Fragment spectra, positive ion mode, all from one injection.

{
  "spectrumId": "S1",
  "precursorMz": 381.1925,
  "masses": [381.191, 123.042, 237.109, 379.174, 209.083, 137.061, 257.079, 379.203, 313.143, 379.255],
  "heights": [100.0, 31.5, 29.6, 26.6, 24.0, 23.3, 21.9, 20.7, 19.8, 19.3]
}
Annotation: Best ion formula, uncertain: C20H29O7+. This scan alone may not settle the call. tR 13.9 min.

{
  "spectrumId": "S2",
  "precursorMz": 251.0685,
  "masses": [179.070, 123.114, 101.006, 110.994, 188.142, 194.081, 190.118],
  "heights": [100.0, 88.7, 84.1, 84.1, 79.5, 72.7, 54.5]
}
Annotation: Composition C14H12NaO3+; not identified further. Another ion of the same compound would help confirm this. tR 13.9 min.

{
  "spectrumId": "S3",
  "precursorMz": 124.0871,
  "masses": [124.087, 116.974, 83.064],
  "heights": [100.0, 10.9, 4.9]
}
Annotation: Best ion formula, uncertain: C6H10N3+. This scan alone may not settle the call. tR 13.9 min.

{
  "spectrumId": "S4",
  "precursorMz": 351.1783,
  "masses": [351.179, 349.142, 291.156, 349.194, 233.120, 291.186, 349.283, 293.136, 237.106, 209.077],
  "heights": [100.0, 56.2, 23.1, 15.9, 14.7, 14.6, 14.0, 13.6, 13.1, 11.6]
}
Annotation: Mass differences fit C2H4O2 to 291.156. tR 13.9 min.

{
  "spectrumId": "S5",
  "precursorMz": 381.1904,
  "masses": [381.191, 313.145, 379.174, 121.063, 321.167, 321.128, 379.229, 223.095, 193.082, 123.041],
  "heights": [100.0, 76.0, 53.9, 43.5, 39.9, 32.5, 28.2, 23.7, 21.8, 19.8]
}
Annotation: Best ion formula, uncertain: C20H29O7+. This scan alone may not settle the call. tR 13.9 min.

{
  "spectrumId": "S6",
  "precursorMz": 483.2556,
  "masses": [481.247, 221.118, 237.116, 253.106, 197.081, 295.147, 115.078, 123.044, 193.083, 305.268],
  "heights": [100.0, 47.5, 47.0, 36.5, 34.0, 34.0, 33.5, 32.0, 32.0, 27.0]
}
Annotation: Fragments with one fitting formula: 123.044 C7H7O2+. tR 13.9 min.

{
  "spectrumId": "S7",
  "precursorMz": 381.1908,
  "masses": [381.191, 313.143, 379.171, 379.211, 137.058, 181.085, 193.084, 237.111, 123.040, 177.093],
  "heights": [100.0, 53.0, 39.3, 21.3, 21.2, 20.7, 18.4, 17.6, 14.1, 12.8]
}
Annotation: Best ion formula, uncertain: C20H29O7+. This scan alone may not settle the call. tR 13.9 min.

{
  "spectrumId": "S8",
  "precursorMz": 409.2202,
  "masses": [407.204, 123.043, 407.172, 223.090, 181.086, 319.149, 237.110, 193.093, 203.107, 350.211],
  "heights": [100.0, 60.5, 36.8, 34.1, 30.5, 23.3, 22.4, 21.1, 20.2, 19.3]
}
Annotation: Best ion formula, uncertain: C20H34NaO7+. The call may need more than this one scan. tR 14.0 min.

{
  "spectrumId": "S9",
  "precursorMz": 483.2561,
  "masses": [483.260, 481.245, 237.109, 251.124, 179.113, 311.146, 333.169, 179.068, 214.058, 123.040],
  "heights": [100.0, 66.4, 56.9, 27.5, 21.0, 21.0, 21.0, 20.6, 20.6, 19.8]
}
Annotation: No annotation. tR 14.0 min.

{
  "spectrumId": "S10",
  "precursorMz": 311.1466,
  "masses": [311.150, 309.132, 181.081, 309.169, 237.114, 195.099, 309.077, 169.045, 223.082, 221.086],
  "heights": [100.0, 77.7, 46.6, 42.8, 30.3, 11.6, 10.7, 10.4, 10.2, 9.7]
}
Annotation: Unknown. tR 14.0 min.

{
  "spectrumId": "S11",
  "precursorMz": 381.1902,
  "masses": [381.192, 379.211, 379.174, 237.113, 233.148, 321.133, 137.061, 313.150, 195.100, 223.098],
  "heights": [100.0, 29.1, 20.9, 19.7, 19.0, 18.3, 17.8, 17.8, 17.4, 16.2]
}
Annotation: Best ion formula, uncertain: C20H29O7+. This scan alone may not settle the call. tR 14.0 min.

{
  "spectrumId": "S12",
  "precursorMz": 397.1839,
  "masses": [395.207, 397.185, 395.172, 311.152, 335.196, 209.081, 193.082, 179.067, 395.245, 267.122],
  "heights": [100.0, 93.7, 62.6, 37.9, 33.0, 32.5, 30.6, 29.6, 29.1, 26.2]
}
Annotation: Best ion formula, uncertain: C18H30NaO8+. This scan alone may not settle the call. tR 14.0 min.

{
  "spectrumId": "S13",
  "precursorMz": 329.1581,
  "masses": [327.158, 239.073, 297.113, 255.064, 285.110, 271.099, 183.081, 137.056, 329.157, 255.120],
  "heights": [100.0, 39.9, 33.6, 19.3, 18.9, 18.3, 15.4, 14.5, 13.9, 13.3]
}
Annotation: Best ion formula, uncertain: C14H26NaO7+. Another ion of the same compound would help confirm this. Much of the strong signal is not assigned to this ion. tR 14.0 min.

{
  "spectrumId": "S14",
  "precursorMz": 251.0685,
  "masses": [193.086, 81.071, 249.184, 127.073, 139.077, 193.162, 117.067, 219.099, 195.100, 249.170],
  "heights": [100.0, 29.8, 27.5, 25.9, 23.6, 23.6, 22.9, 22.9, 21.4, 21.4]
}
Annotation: Best ion formula, uncertain: C14H12NaO3+. Another ion of the same compound would help confirm this. tR 14.0 min.

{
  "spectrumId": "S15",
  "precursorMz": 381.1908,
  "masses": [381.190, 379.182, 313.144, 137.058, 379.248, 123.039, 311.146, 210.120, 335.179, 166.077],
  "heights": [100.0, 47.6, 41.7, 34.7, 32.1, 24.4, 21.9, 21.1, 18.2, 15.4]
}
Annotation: Best ion formula, uncertain: C20H29O7+. This scan alone may not settle the call. tR 14.0 min.

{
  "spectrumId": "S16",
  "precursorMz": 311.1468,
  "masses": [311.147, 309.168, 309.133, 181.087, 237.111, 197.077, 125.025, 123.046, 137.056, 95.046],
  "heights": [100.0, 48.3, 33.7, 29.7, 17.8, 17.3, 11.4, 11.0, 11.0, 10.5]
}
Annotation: Best ion formula, uncertain: C14H24NaO6+. This scan alone may not settle the call. tR 14.0 min.

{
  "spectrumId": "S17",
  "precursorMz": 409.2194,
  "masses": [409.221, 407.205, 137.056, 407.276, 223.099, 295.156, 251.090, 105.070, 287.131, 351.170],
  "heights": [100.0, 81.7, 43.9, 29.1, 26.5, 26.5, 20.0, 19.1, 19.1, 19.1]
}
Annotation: Fragments with one fitting formula: 105.070 C8H9+. tR 14.0 min.

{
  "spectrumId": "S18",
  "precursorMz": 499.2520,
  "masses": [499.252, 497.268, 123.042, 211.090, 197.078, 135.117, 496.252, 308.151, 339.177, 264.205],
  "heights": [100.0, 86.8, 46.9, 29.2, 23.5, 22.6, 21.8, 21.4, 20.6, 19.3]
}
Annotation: Fragments with one fitting formula: 135.117 C10H15+. tR 14.0 min.

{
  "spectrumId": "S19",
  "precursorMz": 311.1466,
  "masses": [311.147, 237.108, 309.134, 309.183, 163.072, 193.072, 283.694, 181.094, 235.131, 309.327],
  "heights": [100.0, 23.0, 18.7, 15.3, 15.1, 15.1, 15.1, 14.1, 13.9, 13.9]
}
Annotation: Best ion formula, uncertain: C14H24NaO6+. This scan alone may not settle the call. tR 14.0 min.

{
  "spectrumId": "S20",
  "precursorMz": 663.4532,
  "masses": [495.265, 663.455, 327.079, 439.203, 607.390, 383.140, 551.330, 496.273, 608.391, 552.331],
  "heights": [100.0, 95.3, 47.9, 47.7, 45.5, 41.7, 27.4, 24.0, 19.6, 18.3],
  "annotation": ["", "C42H64O4P+ (precursor)", "C18H16O4P+", "C26H32O4P+", "C38H56O4P+", "C22H24O4P+", "C34H48O4P+", "C30H41O4P+•", "", ""]
}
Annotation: Likely Tris(2,4-di-tert-butylphenyl)phosphate, CC(C)(C)c1ccc(OP(=O)(Oc2ccc(C(C)(C)C)cc2C(C)(C)C)Oc2ccc(C(C)(C)C)cc2C(C)(C)C)c(C(C)(C)C)c1 (C42H63O4P, [M+H]+). Likely class: Organic phosphoric acids and derivatives. Confidence 0.81. tR 14.1 min.
Candidates for C42H63O4P [M+H]+, with the chance of each: Tris(2,4-di-tert-butylphenyl)phosphate, CC(C)(C)c1ccc(OP(=O)(Oc2ccc(C(C)(C)C)cc2C(C)(C)C)Oc2ccc(C(C)(C)C)cc2C(C)(C)C)c(C(C)(C)C)c1 (0.81); not listed (0.19)

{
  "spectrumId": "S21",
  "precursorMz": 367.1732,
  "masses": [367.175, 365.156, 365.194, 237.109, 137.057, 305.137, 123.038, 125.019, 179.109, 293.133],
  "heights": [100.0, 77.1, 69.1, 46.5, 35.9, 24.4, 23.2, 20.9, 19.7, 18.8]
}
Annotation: Best ion formula, uncertain: C17H28NaO7+. tR 14.1 min.

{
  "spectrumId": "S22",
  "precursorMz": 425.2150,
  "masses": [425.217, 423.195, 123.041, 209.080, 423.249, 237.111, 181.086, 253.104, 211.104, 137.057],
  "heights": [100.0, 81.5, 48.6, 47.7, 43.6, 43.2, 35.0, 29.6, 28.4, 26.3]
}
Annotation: Best ion formula, uncertain: C20H34NaO8+. tR 14.1 min.

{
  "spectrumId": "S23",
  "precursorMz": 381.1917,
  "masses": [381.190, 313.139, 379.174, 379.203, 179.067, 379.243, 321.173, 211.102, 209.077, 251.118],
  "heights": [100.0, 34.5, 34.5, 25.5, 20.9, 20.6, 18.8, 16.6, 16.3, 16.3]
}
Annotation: Best ion formula, uncertain: C20H29O7+. Much of the strong signal is not assigned to this ion. tR 14.2 min.

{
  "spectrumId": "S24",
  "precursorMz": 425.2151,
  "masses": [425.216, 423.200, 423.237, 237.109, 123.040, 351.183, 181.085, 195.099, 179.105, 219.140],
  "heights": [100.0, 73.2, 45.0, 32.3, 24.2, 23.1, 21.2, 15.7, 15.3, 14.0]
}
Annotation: Best ion formula, uncertain: C20H34NaO8+. tR 14.2 min.

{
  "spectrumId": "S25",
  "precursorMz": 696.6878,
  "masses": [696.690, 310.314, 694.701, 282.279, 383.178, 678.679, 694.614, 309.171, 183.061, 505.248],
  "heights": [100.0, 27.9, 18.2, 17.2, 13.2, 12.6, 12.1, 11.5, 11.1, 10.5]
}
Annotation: Best ion formula, uncertain: C44H90NO4+. tR 14.2 min.

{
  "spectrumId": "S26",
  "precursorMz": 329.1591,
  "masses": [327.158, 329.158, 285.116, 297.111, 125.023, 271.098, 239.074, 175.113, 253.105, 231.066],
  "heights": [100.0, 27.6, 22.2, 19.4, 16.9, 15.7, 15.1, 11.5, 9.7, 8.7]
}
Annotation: No confident match or formula. tR 14.2 min.

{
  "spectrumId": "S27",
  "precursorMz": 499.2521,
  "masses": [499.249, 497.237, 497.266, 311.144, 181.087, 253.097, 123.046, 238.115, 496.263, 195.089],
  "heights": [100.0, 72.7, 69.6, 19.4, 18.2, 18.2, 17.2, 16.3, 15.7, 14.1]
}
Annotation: Unassigned. tR 14.2 min.

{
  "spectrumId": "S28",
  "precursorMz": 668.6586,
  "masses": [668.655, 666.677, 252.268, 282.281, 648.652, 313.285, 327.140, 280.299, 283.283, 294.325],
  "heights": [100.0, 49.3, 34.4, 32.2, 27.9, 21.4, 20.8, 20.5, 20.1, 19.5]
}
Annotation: Best ion formula, uncertain: C42H86NO4+. This scan alone may not settle the call. Much of the strong signal is not assigned to this ion. tR 14.2 min.

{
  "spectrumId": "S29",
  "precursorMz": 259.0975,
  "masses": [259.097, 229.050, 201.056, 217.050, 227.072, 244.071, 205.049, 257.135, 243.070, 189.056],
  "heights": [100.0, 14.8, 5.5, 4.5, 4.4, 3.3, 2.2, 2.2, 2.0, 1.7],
  "annotation": ["C15H15O4+ (precursor)", "C13H9O4+", "C12H9O3+", "C12H9O4+", "", "", "", "", "", ""]
}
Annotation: Tentatively Xanthoxyletin, COc1c2c(cc3oc(=O)ccc13)OC(C)(C)C=C2 or a related isomer (C15H14O4, [M+H]+). This scan alone may not settle the call. Confidence 0.54. tR 14.2 min.
Candidates for C15H14O4 [M+H]+, with the chance of each: 4-methoxy-8,8-dimethylpyrano[2,3-f]chromen-2-one, COc1cc(=O)oc2c3c(ccc12)OC(C)(C)C=C3 (0.12); Xanthoxyletin, COc1c2c(cc3oc(=O)ccc13)OC(C)(C)C=C2 (0.08); Alloxanthoxyletin, COc1cc2oc(=O)ccc2c2c1C=CC(C)(C)O2 (0.07); 5-Methoxyseselin, COc1cc2c(c3oc(=O)ccc13)C=CC(C)(C)O2 (0.04); not listed (0.69)

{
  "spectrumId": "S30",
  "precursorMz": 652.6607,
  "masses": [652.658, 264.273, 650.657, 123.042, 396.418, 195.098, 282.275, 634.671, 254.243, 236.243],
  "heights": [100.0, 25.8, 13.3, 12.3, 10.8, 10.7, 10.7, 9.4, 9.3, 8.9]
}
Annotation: Best ion formula, uncertain: C42H86NO3+. This scan alone may not settle the call. tR 14.2 min.

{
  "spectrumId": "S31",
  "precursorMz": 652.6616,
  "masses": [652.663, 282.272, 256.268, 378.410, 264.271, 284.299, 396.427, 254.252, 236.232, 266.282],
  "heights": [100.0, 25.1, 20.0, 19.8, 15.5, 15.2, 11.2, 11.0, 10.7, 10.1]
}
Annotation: Best ion formula, uncertain: C42H86NO3+. tR 14.2 min.

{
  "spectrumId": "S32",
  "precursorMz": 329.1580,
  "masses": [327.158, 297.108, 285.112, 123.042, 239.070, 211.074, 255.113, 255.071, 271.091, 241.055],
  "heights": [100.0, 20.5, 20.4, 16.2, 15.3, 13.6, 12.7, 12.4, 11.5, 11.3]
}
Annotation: Best ion formula, uncertain: C14H26NaO7+. Another ion of the same compound would help confirm this. Much of the strong signal is not assigned to this ion. tR 14.2 min.

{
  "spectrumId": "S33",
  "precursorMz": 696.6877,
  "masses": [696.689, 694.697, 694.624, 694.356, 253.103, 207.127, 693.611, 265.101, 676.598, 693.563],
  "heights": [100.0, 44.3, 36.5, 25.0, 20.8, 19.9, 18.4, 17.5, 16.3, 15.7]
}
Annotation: Best ion formula, uncertain: C44H90NO4+. This scan alone may not settle the call. Much of the strong signal is not assigned to this ion. tR 14.3 min.

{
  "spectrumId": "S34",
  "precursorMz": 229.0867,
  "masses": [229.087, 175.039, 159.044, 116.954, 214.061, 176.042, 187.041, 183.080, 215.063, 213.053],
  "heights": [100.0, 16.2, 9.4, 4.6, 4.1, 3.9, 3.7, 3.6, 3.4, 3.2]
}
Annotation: Composition C14H13O3+; not identified further. tR 14.3 min.

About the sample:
Source: Citrus sinensis
Acquired on: maXis 4G
Preparation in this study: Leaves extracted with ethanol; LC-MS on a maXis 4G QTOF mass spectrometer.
Run details: method: maXis 4G LC-MS; material: leaf; extract: ethanol
Study: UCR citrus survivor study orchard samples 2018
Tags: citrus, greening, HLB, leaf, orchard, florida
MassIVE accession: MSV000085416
